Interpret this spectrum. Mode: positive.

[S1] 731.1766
{163.0376[11](C9H7O3+) 195.0876[5] 377.0843[100] 378.0922[22] 379.0907[5]}
Assignment: Best ion formula, uncertain: C32H36NaO18+. (p = 0.61). Eluted at 131 s.

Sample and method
Source given for the study: food metagenome
MS platform: maXis
Run details: material: coffee; method: C18 reversed-phase UHPLC, maXis Impact, positive mode; extract: ethanol
Project: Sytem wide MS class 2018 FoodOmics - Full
